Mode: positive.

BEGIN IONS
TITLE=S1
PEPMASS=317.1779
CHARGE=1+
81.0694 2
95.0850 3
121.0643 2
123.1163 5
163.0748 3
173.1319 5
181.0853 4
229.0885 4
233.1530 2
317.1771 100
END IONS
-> Best ion formula, uncertain: C16H29O4S+. Another ion of the same compound would help confirm this. It comes off at 3.8 min.
Assigned peaks: 81.0694 = C6H9+ | 95.0850 = C7H11+ | 121.0643 = C8H9O+ (C8H20O3S lost) | 123.1163 = C9H15+ (C7H14O4S lost) | 163.0748 = C10H11O2+ (C6H18O2S lost) | 173.1319 = C13H17+ (C3H12O4S lost) | 181.0853 = C10H13O3+ (C6H16OS lost) | 229.0885 = C11H17O3S+ (C5H12O lost) | 233.1530 = C15H21O2+ (CH8O2S lost) | 317.1771 = C16H29O4S+ precursor

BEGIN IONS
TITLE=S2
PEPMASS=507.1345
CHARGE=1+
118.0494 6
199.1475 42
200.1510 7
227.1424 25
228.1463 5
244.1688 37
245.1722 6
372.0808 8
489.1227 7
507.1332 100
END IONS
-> Precursor loses H2O to 489.1227. Small ions: 118.0494 C4H8NO3+. It comes off at 4.0 min.

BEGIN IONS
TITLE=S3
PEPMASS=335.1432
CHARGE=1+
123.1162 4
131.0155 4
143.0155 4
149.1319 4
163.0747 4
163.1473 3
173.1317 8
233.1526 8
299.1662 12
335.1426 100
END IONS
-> Precursor loses HCl to 299.1662. Small ions: 173.1317 C13H17+, 163.1473 C12H19+, 149.1319 C11H17+, 123.1162 C9H15+. It comes off at 4.2 min.

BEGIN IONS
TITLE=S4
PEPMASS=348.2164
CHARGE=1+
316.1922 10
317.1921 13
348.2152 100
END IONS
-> Best ion formula, uncertain: C20H30NO4+. This scan alone may not settle the call. It comes off at 4.2 min.

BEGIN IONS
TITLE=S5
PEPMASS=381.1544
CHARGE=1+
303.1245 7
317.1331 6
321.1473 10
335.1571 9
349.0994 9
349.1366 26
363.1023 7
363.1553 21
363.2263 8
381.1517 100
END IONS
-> Ion formula C19H25O8+; adduct and structure open. This scan alone may not settle the call. It comes off at 4.2 min.

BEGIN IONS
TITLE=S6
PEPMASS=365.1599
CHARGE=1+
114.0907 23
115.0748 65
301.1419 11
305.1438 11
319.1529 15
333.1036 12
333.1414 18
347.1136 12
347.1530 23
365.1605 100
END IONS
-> Precursor loses CH2O2 to 319.1529, CH2O2 + H2O to 301.1419. Small ions: 115.0748 C6H11O2+, 114.0907 C6H12NO+. It comes off at 4.4 min.

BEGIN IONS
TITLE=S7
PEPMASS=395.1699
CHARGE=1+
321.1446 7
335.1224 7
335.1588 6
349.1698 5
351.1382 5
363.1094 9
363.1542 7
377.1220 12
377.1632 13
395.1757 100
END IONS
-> Ion formula C20H27O8+; adduct and structure open. This scan alone may not settle the call. It comes off at 4.5 min.

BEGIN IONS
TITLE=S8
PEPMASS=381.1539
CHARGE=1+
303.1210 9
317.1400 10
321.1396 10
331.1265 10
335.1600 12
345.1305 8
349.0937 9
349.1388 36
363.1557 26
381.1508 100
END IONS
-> Ion formula C19H25O8+; adduct and structure open. This scan alone may not settle the call. It comes off at 4.5 min.

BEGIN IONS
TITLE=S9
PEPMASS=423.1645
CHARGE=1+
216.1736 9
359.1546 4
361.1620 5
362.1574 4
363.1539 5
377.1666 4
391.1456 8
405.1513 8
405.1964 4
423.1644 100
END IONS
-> Best ion formula, uncertain: C21H27O9+. It comes off at 4.6 min.

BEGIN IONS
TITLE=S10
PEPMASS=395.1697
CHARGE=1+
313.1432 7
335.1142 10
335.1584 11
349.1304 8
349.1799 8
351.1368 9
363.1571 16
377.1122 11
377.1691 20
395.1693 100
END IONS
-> Likely formula C20H26O8 ([M+H]+, ion C20H27O8+). It comes off at 4.6 min.

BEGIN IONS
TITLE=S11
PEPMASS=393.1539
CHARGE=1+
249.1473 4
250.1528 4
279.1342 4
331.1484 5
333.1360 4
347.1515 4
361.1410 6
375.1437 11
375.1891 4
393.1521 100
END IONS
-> Best ion formula, uncertain: C20H25O8+. It comes off at 4.7 min.

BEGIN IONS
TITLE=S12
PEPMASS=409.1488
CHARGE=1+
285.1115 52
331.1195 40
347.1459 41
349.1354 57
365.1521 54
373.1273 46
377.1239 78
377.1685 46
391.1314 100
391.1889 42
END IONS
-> Precursor loses 2 H2O to 373.1273. It comes off at 4.7 min.

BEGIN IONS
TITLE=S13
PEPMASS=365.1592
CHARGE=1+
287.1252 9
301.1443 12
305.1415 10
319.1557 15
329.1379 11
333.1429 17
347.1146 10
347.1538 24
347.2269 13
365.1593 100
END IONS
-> Likely formula C19H24O7 ([M+H]+, ion C19H25O7+). It comes off at 4.8 min.

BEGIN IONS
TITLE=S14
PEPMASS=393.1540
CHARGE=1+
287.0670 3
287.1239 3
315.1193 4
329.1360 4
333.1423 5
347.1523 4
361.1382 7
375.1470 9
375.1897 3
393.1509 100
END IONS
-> Ion formula C20H25O8+; adduct and structure open. This scan alone may not settle the call. It comes off at 4.8 min.

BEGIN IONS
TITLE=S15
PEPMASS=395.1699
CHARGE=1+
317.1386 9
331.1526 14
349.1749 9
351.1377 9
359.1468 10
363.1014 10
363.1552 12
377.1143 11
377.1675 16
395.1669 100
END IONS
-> Likely formula C20H26O8 ([M+H]+, ion C20H27O8+). It comes off at 4.8 min.

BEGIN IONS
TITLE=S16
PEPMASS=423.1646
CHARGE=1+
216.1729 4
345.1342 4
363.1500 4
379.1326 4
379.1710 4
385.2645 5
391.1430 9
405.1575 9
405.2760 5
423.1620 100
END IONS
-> Best ion formula, uncertain: C21H27O9+. It comes off at 4.8 min.

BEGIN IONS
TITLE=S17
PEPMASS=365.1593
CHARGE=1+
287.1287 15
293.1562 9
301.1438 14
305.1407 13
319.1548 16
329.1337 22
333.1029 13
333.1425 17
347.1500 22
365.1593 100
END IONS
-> Ion formula C19H25O7+; adduct and structure open. This scan alone may not settle the call. It comes off at 4.8 min.

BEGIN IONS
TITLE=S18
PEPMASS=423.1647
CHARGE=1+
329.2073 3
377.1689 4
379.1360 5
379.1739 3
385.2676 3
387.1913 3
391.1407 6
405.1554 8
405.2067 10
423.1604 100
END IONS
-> Precursor loses CO2 to 379.1739. It comes off at 4.8 min.

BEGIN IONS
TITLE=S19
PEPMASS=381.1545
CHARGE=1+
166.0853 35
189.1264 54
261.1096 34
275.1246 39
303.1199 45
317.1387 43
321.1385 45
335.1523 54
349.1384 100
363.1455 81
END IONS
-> No confident match or formula. It comes off at 4.9 min.

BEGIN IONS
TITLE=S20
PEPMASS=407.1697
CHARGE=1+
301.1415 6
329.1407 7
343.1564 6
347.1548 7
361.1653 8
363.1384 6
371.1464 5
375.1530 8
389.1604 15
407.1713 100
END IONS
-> Precursor loses 2 H2O to 371.1464. It comes off at 5.0 min.

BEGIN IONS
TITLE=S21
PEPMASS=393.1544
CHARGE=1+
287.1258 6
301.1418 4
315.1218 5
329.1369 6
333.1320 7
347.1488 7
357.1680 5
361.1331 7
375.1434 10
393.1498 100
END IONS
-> Precursor loses H2O to 375.1434, C2H4O2 to 333.1320, CH2O2 + H2O to 329.1369. It comes off at 5.0 min.

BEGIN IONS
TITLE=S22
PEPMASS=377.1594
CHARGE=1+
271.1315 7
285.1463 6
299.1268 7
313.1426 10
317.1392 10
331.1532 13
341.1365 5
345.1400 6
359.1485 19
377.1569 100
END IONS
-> Likely formula C20H24O7 ([M+H]+, ion C20H25O7+). It comes off at 5.0 min.
Assigned peaks: 271.1315 = C17H19O3+ (C3H6O4 lost) | 285.1463 = C18H21O3+ (C2H4O4 lost) | 299.1268 = C18H19O4+ (C2H6O3 lost) | 313.1426 = C19H21O4+ (CH2O2 + H2O lost) | 331.1532 = C19H23O5+ (CH2O2 lost) | 341.1365 = C20H21O5+ (2 H2O lost) | 359.1485 = C20H23O6+ (H2O lost) | 377.1569 = C20H25O7+ precursor

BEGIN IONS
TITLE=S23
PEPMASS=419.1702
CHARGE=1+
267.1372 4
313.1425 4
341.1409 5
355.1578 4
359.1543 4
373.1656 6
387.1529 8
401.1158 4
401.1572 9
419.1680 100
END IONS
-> Ion formula C22H27O8+; adduct and structure open. It comes off at 5.0 min.

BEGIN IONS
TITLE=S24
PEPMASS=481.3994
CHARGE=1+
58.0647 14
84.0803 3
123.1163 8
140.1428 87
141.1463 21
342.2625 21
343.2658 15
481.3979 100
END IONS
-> Likely formula C28H52N2O4 ([M+H]+, ion C28H53N2O4+). Likely class: Fatty Acyls. It comes off at 5.1 min.
Possible structures for C28H52N2O4 [M+H]+ (probability): 0.30 Bis(2,2,6,6-tetramethyl-4-piperidyl)sebacate, CC1(C)CC(OC(=O)CCCCCCCCC(=O)OC2CC(C)(C)NC(C)(C)C2)CC(C)(C)N1 | 0.04 CCCCCCCC(C(=O)OC1CC(C)(C)NC(C)(C)C1)C(=O)OC1CC(C)(C)NC(C)(C)C1 | 0.66 none of these
Assigned peaks: 58.0647 = C3H8N+ | 123.1163 = C9H15+ | 140.1428 = C9H18N+ | 342.2625 = C19H36NO4+ (C9H17N lost) | 481.3979 = C28H53N2O4+ precursor

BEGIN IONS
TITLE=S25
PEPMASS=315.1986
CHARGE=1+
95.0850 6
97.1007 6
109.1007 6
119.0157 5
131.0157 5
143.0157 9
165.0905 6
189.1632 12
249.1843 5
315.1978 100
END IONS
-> Formula candidates: C17H31O3S+, score 0.70. Assuming C17H31O3S+: fragment formulas: 249.1843 C16H25O2+, 189.1632 C14H21+, 165.0905 C10H13O2+, 143.0157 C6H7O2S+, 131.0157 C5H7O2S+, 119.0157 C4H7O2S+, 109.1007 C8H13+, 97.1007 C7H13+, 95.0850 C7H11+. It comes off at 5.1 min.

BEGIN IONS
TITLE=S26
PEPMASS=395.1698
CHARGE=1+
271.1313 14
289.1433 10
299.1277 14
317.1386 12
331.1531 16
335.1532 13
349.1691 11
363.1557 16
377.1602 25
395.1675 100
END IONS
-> Likely formula C20H26O8 ([M+H]+, ion C20H27O8+). It comes off at 5.1 min.

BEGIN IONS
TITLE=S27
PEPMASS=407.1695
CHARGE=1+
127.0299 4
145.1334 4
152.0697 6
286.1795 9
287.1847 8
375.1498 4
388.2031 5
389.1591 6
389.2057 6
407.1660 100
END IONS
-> Ion formula C21H27O8+; adduct and structure open. This scan alone may not settle the call. It comes off at 5.2 min.

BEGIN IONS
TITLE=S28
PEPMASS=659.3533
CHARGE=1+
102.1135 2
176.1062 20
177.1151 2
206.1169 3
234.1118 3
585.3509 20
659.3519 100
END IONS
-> Precursor loses C2H2O3 to 585.3509. Formula candidates: C35H51N2O10+, score 0.20. It comes off at 5.3 min.

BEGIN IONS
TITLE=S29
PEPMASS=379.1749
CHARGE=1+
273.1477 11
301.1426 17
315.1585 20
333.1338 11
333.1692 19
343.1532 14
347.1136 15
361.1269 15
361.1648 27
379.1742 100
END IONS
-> Likely formula C20H26O7 ([M+H]+, ion C20H27O7+). It comes off at 5.3 min.
Assigned peaks: 273.1477 = C17H21O3+ (C3H6O4 lost) | 301.1426 = C18H21O4+ (C2H6O3 lost) | 315.1585 = C19H23O4+ (CH2O2 + H2O lost) | 333.1692 = C19H25O5+ (CH2O2 lost) | 343.1532 = C20H23O5+ (2 H2O lost) | 379.1742 = C20H27O7+ precursor

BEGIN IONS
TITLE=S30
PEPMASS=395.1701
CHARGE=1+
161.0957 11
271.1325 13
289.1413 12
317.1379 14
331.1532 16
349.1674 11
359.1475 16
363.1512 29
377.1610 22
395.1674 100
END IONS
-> Likely formula C20H26O8 ([M+H]+, ion C20H27O8+). It comes off at 5.3 min.
Assigned peaks: 161.0957 = C11H13O+ | 271.1325 = C17H19O3+ (C3H8O5 lost) | 289.1413 = C17H21O4+ (C3H6O4 lost) | 317.1379 = C18H21O5+ (C2H6O3 lost) | 331.1532 = C19H23O5+ (CH2O2 + H2O lost) | 359.1475 = C20H23O6+ (2 H2O lost) | 395.1674 = C20H27O8+ precursor

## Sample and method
Source given for the study: environmental samples
Acquired on: LTQ Orbitrap Elite
Preparation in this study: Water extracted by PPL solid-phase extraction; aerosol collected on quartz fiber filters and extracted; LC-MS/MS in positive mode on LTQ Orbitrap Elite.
Latitude and longitude as deposited: 32.63 N, 117.14 W
Material: seawater or river water
Extract: PPL solid-phase extraction
Method: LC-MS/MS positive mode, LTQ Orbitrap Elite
Setting: surf zone
Study: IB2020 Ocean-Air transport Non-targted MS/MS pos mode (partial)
